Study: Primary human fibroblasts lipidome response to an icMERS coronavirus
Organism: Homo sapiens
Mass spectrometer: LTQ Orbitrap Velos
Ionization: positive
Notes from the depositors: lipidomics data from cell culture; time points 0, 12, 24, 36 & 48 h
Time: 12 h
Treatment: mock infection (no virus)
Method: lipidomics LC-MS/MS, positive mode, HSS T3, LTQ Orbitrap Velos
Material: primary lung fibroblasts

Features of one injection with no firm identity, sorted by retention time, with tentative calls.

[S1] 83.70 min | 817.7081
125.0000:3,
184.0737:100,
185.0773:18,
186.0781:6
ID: A weak lead: SM 42:1;O2, C47H96N2O6P, [M]+. The selected precursor is its M+2 isotope peak. Estimated probability 0.59.

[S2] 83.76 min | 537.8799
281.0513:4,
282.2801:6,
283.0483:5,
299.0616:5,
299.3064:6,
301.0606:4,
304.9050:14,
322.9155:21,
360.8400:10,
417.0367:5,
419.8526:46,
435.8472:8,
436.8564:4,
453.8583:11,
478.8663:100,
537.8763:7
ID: Reads as inorganic or metal-containing ion. Estimated probability 0.80.

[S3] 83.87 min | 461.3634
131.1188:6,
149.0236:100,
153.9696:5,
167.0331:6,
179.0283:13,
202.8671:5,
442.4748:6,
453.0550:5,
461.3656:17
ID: Best ion formula, uncertain: C29H49O4+. Estimated probability 0.68.
Ranked candidates for C29H48O4 [M+H]+: 1-O-decyl 2-O-undecyl benzene-1,2-dicarboxylate, CCCCCCCCCCCOC(=O)c1ccccc1C(=O)OCCCCCCCCCC 20%; 1-O-decyl 2-O-(9-methyldecyl) benzene-1,2-dicarboxylate, CCCCCCCCCCOC(=O)c1ccccc1C(=O)OCCCCCCCCC(C)C 6%; 2-O-heptan-2-yl 1-O-tetradecyl benzene-1,2-dicarboxylate, CCCCCCCCCCCCCCOC(=O)c1ccccc1C(=O)OC(C)CCCCC 5%; 1-O-octyl 2-O-tridecyl benzene-1,2-dicarboxylate, CCCCCCCCCCCCCOC(=O)c1ccccc1C(=O)OCCCCCCCC 4%; 2-O-(8-methylnonyl) 1-O-undecyl benzene-1,2-dicarboxylate, CCCCCCCCCCCOC(=O)c1ccccc1C(=O)OCCCCCCCC(C)C 3%; other 62%
Fragment ions: 149.0236 C8H5O3+; 167.0331 C8H7O4+; 461.3656 C29H49O4+ (precursor)

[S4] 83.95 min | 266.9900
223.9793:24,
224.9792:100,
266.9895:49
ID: Reads as inorganic or metal-containing ion. Estimated probability 0.80.

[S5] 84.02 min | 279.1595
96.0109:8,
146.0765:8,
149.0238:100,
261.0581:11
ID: Ion C16H23O4+, likely [M+H]+ of C16H22O4; structure open. Estimated probability 0.79.
Ranked candidates for C16H22O4 [M+H]+: Diisobutyl phthalate, CC(C)COC(=O)c1ccccc1C(=O)OCC(C)C 30%; Octyl hydrogen phthalate, CCCCCCCCOC(=O)c1ccccc1C(=O)O 7%; Dibutyl phthalate, CCCCOC(=O)c1ccccc1C(=O)OCCCC 6%; other 57%
Fragment ions: 149.0238 C8H5O3+ (C8H18O lost)

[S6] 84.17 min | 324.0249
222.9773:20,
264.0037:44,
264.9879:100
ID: Tentative formulas, best first: C8H16KNO8P+ 0.51. The first would be C8H16NO8P as [M+K]+. Under C8H16KNO8P+: assigned ions: 264.9879 C6H11KO7P+, 264.0037 C6H12KNO6P+, 222.9773 C4H9KO6P+. Mass differences fit C2H4O2 to 264.0037.

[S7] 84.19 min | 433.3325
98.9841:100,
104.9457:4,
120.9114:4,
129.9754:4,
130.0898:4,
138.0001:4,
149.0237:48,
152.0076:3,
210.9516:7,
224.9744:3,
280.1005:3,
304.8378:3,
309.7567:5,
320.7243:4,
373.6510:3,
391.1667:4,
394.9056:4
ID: Best ion formula, uncertain: C27H45O4+. A better scan would help confirm this. Some main peaks are unassigned, so the spectrum may be mixed.

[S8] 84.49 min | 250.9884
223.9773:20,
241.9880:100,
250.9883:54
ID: Reads as inorganic or metal-containing ion. Estimated probability 0.80.

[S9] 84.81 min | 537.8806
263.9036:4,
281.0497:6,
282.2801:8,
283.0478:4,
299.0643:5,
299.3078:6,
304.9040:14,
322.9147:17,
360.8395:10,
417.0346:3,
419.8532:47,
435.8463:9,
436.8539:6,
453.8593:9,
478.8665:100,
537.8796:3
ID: Reads as inorganic or metal-containing ion. Estimated probability 0.80.

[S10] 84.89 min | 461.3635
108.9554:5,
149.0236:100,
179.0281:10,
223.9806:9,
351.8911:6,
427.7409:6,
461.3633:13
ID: Ion C29H49O4+, likely [M+H]+ of C29H48O4; structure open. Estimated probability 0.84.
Ranked candidates for C29H48O4 [M+H]+: 1-O-decyl 2-O-undecyl benzene-1,2-dicarboxylate, CCCCCCCCCCCOC(=O)c1ccccc1C(=O)OCCCCCCCCCC 15%; 2-henicosoxycarbonylbenzoic acid, CCCCCCCCCCCCCCCCCCCCCOC(=O)c1ccccc1C(=O)O 5%; 1-O-octyl 2-O-tridecyl benzene-1,2-dicarboxylate, CCCCCCCCCCCCCOC(=O)c1ccccc1C(=O)OCCCCCCCC 4%; other 76%
Fragment ions: 149.0236 C8H5O3+; 461.3633 C29H49O4+ (precursor)

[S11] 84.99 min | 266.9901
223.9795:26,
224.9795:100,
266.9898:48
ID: Reads as inorganic or metal-containing ion. Estimated probability 0.80.

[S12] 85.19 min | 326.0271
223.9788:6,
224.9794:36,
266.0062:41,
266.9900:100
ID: Tentative formulas, best first: C12H12N3O4S2+ 0.77. The first would be C12H11N3O4S2 as [M+H]+. Under C12H12N3O4S2+: peaks explained: 266.9900 C10H7N2O3S2+, 266.0062 C10H8N3O2S2+, 224.9794 C8H5N2O2S2+, 223.9788 C4H6N3O4S2+. Mass differences fit C2H4O2 to 266.0062.

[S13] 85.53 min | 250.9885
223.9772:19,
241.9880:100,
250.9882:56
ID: Reads as inorganic or metal-containing ion. Estimated probability 0.80.

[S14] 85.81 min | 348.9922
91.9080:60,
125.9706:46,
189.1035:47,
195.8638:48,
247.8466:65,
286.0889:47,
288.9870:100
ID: Reads as inorganic or metal-containing ion. Estimated probability 0.65.

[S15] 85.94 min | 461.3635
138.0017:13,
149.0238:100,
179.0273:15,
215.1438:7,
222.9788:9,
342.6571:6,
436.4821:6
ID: Ion C29H49O4+, likely [M+H]+ of C29H48O4; structure open. Estimated probability 0.85.
Ranked candidates for C29H48O4 [M+H]+: 1-O-decyl 2-O-undecyl benzene-1,2-dicarboxylate, CCCCCCCCCCCOC(=O)c1ccccc1C(=O)OCCCCCCCCCC 15%; 2-henicosoxycarbonylbenzoic acid, CCCCCCCCCCCCCCCCCCCCCOC(=O)c1ccccc1C(=O)O 5%; 1-O-octyl 2-O-tridecyl benzene-1,2-dicarboxylate, CCCCCCCCCCCCCOC(=O)c1ccccc1C(=O)OCCCCCCCC 4%; other 76%
Fragment ions: 149.0238 C8H5O3+; 215.1438 C15H19O+
